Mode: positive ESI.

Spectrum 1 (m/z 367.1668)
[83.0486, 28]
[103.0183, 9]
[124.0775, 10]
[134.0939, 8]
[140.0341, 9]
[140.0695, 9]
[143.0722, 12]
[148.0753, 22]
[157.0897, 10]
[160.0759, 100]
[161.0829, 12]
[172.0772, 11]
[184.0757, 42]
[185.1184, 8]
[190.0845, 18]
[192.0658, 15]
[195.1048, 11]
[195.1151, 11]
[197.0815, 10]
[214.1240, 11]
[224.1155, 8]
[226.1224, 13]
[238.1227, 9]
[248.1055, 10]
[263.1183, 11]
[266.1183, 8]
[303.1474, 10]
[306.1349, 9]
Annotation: Precursor loses CH2O2 + H2O to 303.1474. Small ions: 140.0341 C6H6NO3+. It comes off at 6.5 min.

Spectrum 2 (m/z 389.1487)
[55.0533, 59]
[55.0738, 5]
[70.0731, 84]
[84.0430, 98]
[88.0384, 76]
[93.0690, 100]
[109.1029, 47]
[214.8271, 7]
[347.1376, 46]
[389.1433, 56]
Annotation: Ion C21H22N2NaO4+, likely [M+Na]+ of C21H22N2O4; structure open. This ion alone may not settle the call. It comes off at 6.5 min.
Peak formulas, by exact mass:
- m/z 389.1433 C21H22N2NaO4+ (precursor)
- m/z 93.0690 C7H9+
- m/z 88.0384 C3H6NO2+
- m/z 55.0533 C4H7+

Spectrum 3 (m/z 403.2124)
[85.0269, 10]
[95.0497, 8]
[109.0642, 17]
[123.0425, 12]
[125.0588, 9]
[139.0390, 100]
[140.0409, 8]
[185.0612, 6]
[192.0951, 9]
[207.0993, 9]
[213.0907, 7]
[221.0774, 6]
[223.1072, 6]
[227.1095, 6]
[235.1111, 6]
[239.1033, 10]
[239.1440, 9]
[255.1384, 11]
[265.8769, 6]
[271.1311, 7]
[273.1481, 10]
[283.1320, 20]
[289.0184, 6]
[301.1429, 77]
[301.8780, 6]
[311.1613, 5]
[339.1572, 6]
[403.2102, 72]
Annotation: Ion C23H31O6+, likely [M+H]+ of C23H30O6; structure open. It comes off at 6.5 min.
Structure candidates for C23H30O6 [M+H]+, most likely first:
- Citreoviridin, COc1cc(=O)oc(C=CC=CC=CC(C)=CC2(C)OC(C)C(C)(O)C2O)c1C (0.30)
- CCC1OC(C)(C=CC=CC=CC=Cc2oc(=O)cc(OC)c2C)C(O)C1(C)O (in silico) (0.06)
- Citreoviridin 1b, COc1cc(C=CC=CC=CC(C)=CC2(C)OC(C)C(C)(O)C2O)oc(=O)c1C (0.04)
- CCC1OC(O)C(C)(C=CC=CC=CC=Cc2oc(=O)cc(OC)c2C)C1(C)O (in silico) (0.03)
- none of these (0.57)
Peak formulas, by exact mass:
- m/z 403.2102 C23H31O6+ (precursor)
- m/z 339.1572 C21H23O4+
- m/z 311.1613 C20H23O3+
- m/z 301.1429 C18H21O4+
- m/z 283.1320 C18H19O3+
- m/z 273.1481 C17H21O3+
- m/z 271.1311 C17H19O3+
- m/z 255.1384 C17H19O2+
- m/z 239.1440 C17H19O+
- m/z 213.0907 C14H13O2+
- m/z 207.0993 C12H15O3+
- m/z 139.0390 C7H7O3+
- m/z 125.0588 C7H9O2+
- m/z 123.0425 C7H7O2+
- m/z 109.0642 C7H9O+
- m/z 95.0497 C6H7O+
- m/z 85.0269 C4H5O2+

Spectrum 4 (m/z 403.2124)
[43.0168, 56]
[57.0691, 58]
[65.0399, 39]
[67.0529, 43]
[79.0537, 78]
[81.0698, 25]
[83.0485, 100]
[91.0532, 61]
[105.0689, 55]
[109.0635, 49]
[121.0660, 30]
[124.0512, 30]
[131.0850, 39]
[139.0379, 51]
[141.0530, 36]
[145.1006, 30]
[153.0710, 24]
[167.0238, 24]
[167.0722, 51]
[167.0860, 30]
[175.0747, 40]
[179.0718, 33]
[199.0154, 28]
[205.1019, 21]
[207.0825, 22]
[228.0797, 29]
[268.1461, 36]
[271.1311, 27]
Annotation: Likely Citreoviridin, COc1cc(=O)oc(C=CC=CC=CC(C)=CC2(C)OC(C)C(C)(O)C2O)c1C or a close isomer (C23H30O6, [M+H]+). It comes off at 6.5 min.
Structure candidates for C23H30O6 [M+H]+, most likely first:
- Citreoviridin, COc1cc(=O)oc(C=CC=CC=CC(C)=CC2(C)OC(C)C(C)(O)C2O)c1C (0.48)
- Citreoviridin 1b, COc1cc(C=CC=CC=CC(C)=CC2(C)OC(C)C(C)(O)C2O)oc(=O)c1C (0.15)
- COc1cc(=O)oc(C2(C)OC2C(C)=CC(C)=CC2(C)OC(C)C3(C)OC23)c1C (0.14)
- none of these (0.23)
Peak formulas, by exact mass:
- m/z 271.1311 C17H19O3+
- m/z 268.1461 C18H20O2+•
- m/z 205.1019 C16H13+
- m/z 175.0747 C11H11O2+
- m/z 167.0860 C13H11+
- m/z 145.1006 C11H13+
- m/z 141.0530 C7H9O3+
- m/z 139.0379 C7H7O3+
- m/z 131.0850 C10H11+
- m/z 124.0512 C7H8O2+•
- m/z 109.0635 C7H9O+
- m/z 105.0689 C8H9+
- m/z 91.0532 C7H7+
- m/z 83.0485 C5H7O+
- m/z 81.0698 C6H9+
- m/z 79.0537 C6H7+
- m/z 67.0529 C5H7+
- m/z 57.0691 C4H9+
- m/z 43.0168 C2H3O+

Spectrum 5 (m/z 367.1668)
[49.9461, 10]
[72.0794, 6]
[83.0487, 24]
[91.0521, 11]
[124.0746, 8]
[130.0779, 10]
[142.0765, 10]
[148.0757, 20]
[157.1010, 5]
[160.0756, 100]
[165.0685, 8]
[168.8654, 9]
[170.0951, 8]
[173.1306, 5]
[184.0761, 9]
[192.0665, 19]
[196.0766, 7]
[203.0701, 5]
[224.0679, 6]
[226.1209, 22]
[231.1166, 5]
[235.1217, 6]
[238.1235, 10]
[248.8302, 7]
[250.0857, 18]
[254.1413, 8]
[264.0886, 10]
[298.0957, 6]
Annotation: Ion C21H23N2O4+, likely [M+H]+ of C21H22N2O4; structure open. It comes off at 6.5 min.
Peak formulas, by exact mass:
- m/z 264.0886 C16H12N2O2+•
- m/z 250.0857 C16H12NO2+
- m/z 238.1235 C16H16NO+
- m/z 235.1217 C16H15N2+
- m/z 231.1166 C18H15+
- m/z 226.1209 C15H16NO+
- m/z 203.0701 C12H11O3+
- m/z 192.0665 C13H8N2+•
- m/z 184.0761 C12H10NO+
- m/z 173.1306 C13H17+
- m/z 170.0951 C12H12N+
- m/z 165.0685 C13H9+
- m/z 160.0756 C10H10NO+
- m/z 157.1010 C12H13+
- m/z 148.0757 C9H10NO+
- m/z 124.0746 C7H10NO+
- m/z 83.0487 C5H7O+
- m/z 72.0794 C4H10N+

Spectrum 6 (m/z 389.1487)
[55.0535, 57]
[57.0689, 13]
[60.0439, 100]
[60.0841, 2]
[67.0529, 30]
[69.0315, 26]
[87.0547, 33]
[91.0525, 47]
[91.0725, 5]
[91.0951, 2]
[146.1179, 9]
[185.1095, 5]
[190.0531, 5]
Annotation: Ion C21H22N2NaO4+, likely [M+Na]+ of C21H22N2O4; structure open. This ion alone may not settle the call. It comes off at 6.5 min.
Peak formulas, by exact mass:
- m/z 146.1179 C7H16NO2+
- m/z 87.0547 C3H7N2O+
- m/z 69.0315 C2H6NaO+
- m/z 67.0529 C5H7+
- m/z 60.0439 C2H6NO+
- m/z 57.0689 C4H9+
- m/z 55.0535 C4H7+

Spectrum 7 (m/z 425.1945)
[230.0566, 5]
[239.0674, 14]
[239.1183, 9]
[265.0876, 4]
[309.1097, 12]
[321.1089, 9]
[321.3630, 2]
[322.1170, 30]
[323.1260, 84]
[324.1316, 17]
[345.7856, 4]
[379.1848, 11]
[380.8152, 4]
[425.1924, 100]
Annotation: Ion C23H30NaO6+, likely [M+Na]+ of C23H30O6; structure open. This ion alone may not settle the call. It comes off at 6.5 min.
Peak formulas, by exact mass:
- m/z 425.1924 C23H30NaO6+ (precursor)
- m/z 379.1848 C22H28NaO4+
- m/z 309.1097 C17H18NaO4+
- m/z 239.0674 C13H12NaO3+

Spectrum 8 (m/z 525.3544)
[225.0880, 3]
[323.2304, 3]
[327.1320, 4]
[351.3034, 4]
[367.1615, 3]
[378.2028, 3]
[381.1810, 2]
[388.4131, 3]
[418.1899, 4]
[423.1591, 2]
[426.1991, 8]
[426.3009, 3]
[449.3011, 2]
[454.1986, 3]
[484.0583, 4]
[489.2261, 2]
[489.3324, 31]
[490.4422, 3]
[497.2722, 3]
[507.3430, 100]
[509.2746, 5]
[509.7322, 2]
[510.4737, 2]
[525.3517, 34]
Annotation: Tentative composition C28H49N2O7+. It comes off at 6.5 min.
Peak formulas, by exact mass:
- m/z 525.3517 C28H49N2O7+ (precursor)
- m/z 507.3430 C28H47N2O6+
- m/z 489.3324 C28H45N2O5+
- m/z 351.3034 C26H39+

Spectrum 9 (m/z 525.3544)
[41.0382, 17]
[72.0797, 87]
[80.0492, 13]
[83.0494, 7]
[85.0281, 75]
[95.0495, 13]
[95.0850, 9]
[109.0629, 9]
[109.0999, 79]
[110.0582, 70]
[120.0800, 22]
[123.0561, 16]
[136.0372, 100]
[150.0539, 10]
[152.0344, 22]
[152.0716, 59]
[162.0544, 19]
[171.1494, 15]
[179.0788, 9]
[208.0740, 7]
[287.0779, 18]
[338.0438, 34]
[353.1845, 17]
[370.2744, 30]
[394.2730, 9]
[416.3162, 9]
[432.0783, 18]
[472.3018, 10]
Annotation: Small ions: 171.1494 C9H19N2O+, 120.0800 C8H10N+, 95.0850 C7H11+, 95.0495 C6H7O+, 85.0281 C4H5O2+, 80.0492 C5H6N+, 72.0797 C4H10N+, 41.0382 C3H5+. Commonly read as 120.0800 (phenylalanine immonium), though other structures fit. It comes off at 6.5 min.

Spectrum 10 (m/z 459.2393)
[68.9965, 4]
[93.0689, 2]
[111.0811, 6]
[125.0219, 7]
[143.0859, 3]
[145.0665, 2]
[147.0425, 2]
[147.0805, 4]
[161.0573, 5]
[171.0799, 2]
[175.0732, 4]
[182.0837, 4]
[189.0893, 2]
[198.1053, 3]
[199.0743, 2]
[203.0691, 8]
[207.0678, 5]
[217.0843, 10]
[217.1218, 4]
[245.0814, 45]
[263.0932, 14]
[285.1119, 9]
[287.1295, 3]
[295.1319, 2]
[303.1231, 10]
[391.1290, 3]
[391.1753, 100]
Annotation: Ion C26H35O7+, likely [M+H]+ of C26H34O7; structure open. It comes off at 6.6 min.
Structure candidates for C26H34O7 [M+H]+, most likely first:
- CC(C)=CCOc1cc(=O)oc(C=CC=CC=CC2OC3OC(C)C(C)(O)C3(C)C2O)c1C (in silico) (0.12)
- CCC1OC2OC(C=CC=CC=Cc3cc(OCC=C(C)C)cc(=O)o3)C(O)C2(C)C1(C)O (0.06)
- none of these (0.82)
Peak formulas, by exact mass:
- m/z 391.1753 C21H27O7+
- m/z 303.1231 C17H19O5+
- m/z 285.1119 C17H17O4+
- m/z 245.0814 C14H13O4+
- m/z 217.0843 C13H13O3+
- m/z 203.0691 C12H11O3+
- m/z 147.0805 C10H11O+
- m/z 125.0219 C6H5O3+
- m/z 111.0811 C7H11O+
- m/z 68.9965 C3HO2+

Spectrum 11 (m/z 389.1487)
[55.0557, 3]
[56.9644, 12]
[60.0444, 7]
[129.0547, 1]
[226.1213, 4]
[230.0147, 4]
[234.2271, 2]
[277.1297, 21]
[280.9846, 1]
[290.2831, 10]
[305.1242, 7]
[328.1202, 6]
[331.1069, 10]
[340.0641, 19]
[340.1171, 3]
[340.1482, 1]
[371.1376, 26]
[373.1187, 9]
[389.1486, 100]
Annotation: Tentative composition C21H22N2NaO4+. This ion alone may not settle the call. It comes off at 6.6 min.

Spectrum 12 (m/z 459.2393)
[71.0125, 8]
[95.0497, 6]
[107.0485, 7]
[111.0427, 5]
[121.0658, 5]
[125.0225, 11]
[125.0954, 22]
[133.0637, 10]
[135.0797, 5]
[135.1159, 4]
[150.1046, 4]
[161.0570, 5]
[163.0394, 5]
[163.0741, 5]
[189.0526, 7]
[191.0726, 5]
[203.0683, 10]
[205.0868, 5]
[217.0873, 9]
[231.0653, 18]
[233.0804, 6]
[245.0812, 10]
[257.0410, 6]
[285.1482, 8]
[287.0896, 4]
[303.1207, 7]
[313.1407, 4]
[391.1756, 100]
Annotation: Tentative composition C26H35O7+. It comes off at 6.6 min.
Structure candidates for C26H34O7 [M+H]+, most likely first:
- Fumagillin, COC1C(OC(=O)C=CC=CC=CC=CC(=O)O)CCC2(CO2)C1C1(C)OC1CC=C(C)C (0.26)
- none of these (0.74)
Peak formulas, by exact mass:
- m/z 391.1756 C21H27O7+
- m/z 313.1407 C19H21O4+
- m/z 303.1207 C17H19O5+
- m/z 287.0896 C16H15O5+
- m/z 285.1482 C18H21O3+
- m/z 245.0812 C14H13O4+
- m/z 233.0804 C13H13O4+
- m/z 231.0653 C13H11O4+
- m/z 205.0868 C12H13O3+
- m/z 203.0683 C12H11O3+
- m/z 189.0526 C11H9O3+
- m/z 163.0741 C10H11O2+
- m/z 163.0394 C9H7O3+
- m/z 135.1159 C10H15+
- m/z 135.0797 C9H11O+
- m/z 133.0637 C9H9O+
- m/z 125.0954 C8H13O+
- m/z 125.0225 C6H5O3+
- m/z 111.0427 C6H7O2+
- m/z 107.0485 C7H7O+
- m/z 95.0497 C6H7O+
- m/z 71.0125 C3H3O2+

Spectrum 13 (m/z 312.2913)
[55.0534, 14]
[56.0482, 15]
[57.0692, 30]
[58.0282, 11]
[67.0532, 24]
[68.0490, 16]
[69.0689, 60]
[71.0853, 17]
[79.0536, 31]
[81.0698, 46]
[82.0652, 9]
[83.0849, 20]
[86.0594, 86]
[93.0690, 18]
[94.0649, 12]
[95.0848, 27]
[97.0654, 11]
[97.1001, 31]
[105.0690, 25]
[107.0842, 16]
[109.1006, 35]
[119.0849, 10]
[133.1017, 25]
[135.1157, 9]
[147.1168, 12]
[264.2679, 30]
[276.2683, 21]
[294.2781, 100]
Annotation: Tentatively the lipid SPB 19:2;O2 (C19H37NO2, [M+H]+). It comes off at 6.6 min.
Peak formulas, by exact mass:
- m/z 294.2781 C19H36NO+
- m/z 276.2683 C19H34N+
- m/z 264.2679 C18H34N+
- m/z 147.1168 C11H15+
- m/z 135.1157 C10H15+
- m/z 133.1017 C10H13+
- m/z 119.0849 C9H11+
- m/z 109.1006 C8H13+
- m/z 107.0842 C8H11+
- m/z 105.0690 C8H9+
- m/z 97.1001 C7H13+
- m/z 97.0654 C6H9O+
- m/z 95.0848 C7H11+
- m/z 94.0649 C6H8N+
- m/z 93.0690 C7H9+
- m/z 86.0594 C4H8NO+
- m/z 83.0849 C6H11+
- m/z 82.0652 C5H8N+
- m/z 81.0698 C6H9+
- m/z 79.0536 C6H7+
- m/z 71.0853 C5H11+
- m/z 69.0689 C5H9+
- m/z 68.0490 C4H6N+
- m/z 67.0532 C5H7+
- m/z 58.0282 C2H4NO+
- m/z 57.0692 C4H9+
- m/z 56.0482 C3H6N+
- m/z 55.0534 C4H7+

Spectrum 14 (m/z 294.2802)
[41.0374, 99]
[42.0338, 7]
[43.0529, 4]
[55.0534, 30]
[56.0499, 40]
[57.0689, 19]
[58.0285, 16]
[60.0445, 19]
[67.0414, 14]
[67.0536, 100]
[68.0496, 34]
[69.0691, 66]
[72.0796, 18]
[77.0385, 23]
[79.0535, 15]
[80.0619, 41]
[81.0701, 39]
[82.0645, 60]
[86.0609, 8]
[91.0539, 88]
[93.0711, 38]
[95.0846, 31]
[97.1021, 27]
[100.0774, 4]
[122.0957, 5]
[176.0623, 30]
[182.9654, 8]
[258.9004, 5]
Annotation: Composition C19H36NO+; not identified further. This scan alone may not settle the call. It comes off at 6.7 min.
Peak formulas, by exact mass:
- m/z 122.0957 C8H12N+
- m/z 97.1021 C7H13+
- m/z 95.0846 C7H11+
- m/z 91.0539 C7H7+
- m/z 86.0609 C4H8NO+
- m/z 82.0645 C5H8N+
- m/z 81.0701 C6H9+
- m/z 79.0535 C6H7+
- m/z 77.0385 C6H5+
- m/z 72.0796 C4H10N+
- m/z 69.0691 C5H9+
- m/z 68.0496 C4H6N+
- m/z 67.0536 C5H7+
- m/z 60.0445 C2H6NO+
- m/z 58.0285 C2H4NO+
- m/z 57.0689 C4H9+
- m/z 56.0499 C3H6N+
- m/z 55.0534 C4H7+
- m/z 43.0529 C3H7+
- m/z 42.0338 C2H4N+
- m/z 41.0374 C3H5+

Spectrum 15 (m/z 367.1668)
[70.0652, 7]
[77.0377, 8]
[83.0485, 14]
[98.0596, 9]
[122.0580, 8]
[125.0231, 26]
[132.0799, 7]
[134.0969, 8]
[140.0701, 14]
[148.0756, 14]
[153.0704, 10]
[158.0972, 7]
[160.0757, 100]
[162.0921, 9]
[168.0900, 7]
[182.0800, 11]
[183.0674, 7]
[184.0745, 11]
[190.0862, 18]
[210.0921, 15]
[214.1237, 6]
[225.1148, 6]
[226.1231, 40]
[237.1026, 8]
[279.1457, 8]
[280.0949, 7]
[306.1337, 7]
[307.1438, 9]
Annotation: Tentative composition C21H23N2O4+. It comes off at 6.7 min.
Peak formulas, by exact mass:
- m/z 307.1438 C19H19N2O2+
- m/z 280.0949 C17H14NO3+
- m/z 237.1026 C15H13N2O+
- m/z 226.1231 C15H16NO+
- m/z 210.0921 C14H12NO+
- m/z 190.0862 C11H12NO2+
- m/z 184.0745 C12H10NO+
- m/z 182.0800 C9H12NO3+
- m/z 162.0921 C10H12NO+
- m/z 160.0757 C10H10NO+
- m/z 158.0972 C11H12N+
- m/z 153.0704 C12H9+
- m/z 148.0756 C9H10NO+
- m/z 140.0701 C7H10NO2+
- m/z 134.0969 C9H12N+
- m/z 132.0799 C9H10N+
- m/z 125.0231 C6H5O3+
- m/z 98.0596 C5H8NO+
- m/z 83.0485 C5H7O+
- m/z 77.0377 C6H5+
- m/z 70.0652 C4H8N+

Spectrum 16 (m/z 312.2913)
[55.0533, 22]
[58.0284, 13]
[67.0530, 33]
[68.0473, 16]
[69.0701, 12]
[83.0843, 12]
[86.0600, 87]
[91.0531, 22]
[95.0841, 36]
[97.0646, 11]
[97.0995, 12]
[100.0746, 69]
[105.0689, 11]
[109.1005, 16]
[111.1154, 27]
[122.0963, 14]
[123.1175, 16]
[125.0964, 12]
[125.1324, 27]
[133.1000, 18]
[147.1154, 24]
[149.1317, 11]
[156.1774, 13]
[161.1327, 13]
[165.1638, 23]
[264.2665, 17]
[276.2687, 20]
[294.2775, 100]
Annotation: Tentatively the lipid SPB 19:2;O2 (C19H37NO2, [M+H]+). It comes off at 6.7 min.
Peak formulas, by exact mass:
- m/z 294.2775 C19H36NO+
- m/z 276.2687 C19H34N+
- m/z 264.2665 C18H34N+
- m/z 165.1638 C12H21+
- m/z 161.1327 C12H17+
- m/z 149.1317 C11H17+
- m/z 147.1154 C11H15+
- m/z 133.1000 C10H13+
- m/z 125.1324 C9H17+
- m/z 125.0964 C8H13O+
- m/z 123.1175 C9H15+
- m/z 122.0963 C8H12N+
- m/z 111.1154 C8H15+
- m/z 109.1005 C8H13+
- m/z 105.0689 C8H9+
- m/z 100.0746 C5H10NO+
- m/z 97.0646 C6H9O+
- m/z 95.0841 C7H11+
- m/z 91.0531 C7H7+
- m/z 86.0600 C4H8NO+
- m/z 83.0843 C6H11+
- m/z 69.0701 C5H9+
- m/z 67.0530 C5H7+
- m/z 58.0284 C2H4NO+
- m/z 55.0533 C4H7+

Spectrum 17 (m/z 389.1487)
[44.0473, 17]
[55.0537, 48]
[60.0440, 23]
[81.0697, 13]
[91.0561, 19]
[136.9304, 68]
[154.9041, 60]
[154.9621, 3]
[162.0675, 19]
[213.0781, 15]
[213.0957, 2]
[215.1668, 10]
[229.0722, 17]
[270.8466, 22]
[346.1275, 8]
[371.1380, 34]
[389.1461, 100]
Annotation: Composition C21H22N2NaO4+; not identified further. This ion alone may not settle the call. It comes off at 6.7 min.

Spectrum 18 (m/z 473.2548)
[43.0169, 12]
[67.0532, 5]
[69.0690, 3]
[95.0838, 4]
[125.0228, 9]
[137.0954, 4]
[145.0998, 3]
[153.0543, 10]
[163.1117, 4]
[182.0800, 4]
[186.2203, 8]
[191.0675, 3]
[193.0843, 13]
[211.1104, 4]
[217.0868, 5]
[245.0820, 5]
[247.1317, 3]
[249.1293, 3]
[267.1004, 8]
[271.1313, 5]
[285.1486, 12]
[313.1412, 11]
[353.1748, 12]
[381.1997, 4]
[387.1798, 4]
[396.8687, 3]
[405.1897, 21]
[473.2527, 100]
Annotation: Ion C27H37O7+, likely [M+H]+ of C27H36O7; structure open. This scan alone may not settle the call. It comes off at 6.8 min.
Peak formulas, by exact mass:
- m/z 473.2527 C27H37O7+ (precursor)
- m/z 405.1897 C22H29O7+
- m/z 387.1798 C22H27O6+
- m/z 353.1748 C22H25O4+
- m/z 313.1412 C19H21O4+
- m/z 285.1486 C18H21O3+
- m/z 271.1313 C17H19O3+
- m/z 267.1004 C17H15O3+
- m/z 247.1317 C15H19O3+
- m/z 217.0868 C13H13O3+
- m/z 211.1104 C15H15O+
- m/z 193.0843 C11H13O3+
- m/z 163.1117 C11H15O+
- m/z 153.0543 C8H9O3+
- m/z 145.0998 C11H13+
- m/z 137.0954 C9H13O+
- m/z 125.0228 C6H5O3+
- m/z 69.0690 C5H9+
- m/z 67.0532 C5H7+
- m/z 43.0169 C2H3O+

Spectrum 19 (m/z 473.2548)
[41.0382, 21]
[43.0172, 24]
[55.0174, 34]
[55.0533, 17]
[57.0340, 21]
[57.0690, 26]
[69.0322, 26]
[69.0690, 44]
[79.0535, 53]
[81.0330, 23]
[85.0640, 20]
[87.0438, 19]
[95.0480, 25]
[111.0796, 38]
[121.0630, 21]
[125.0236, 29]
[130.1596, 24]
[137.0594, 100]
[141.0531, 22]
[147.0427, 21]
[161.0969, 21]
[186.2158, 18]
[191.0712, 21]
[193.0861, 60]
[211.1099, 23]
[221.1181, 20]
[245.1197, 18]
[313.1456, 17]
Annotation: Tentative composition C27H37O7+. It comes off at 6.8 min.
Peak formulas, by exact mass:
- m/z 221.1181 C13H17O3+
- m/z 211.1099 C15H15O+
- m/z 193.0861 C11H13O3+
- m/z 147.0427 C9H7O2+
- m/z 141.0531 C7H9O3+
- m/z 137.0594 C8H9O2+
- m/z 125.0236 C6H5O3+
- m/z 111.0796 C7H11O+
- m/z 95.0480 C6H7O+
- m/z 87.0438 C4H7O2+
- m/z 85.0640 C5H9O+
- m/z 81.0330 C5H5O+
- m/z 79.0535 C6H7+
- m/z 69.0690 C5H9+
- m/z 69.0322 C4H5O+
- m/z 57.0690 C4H9+
- m/z 57.0340 C3H5O+
- m/z 55.0533 C4H7+
- m/z 55.0174 C3H3O+
- m/z 43.0172 C2H3O+
- m/z 41.0382 C3H5+

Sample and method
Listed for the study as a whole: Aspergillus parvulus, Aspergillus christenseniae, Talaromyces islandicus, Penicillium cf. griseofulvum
Mass spectrometer: 6545 Q-TOF LC/MS
Data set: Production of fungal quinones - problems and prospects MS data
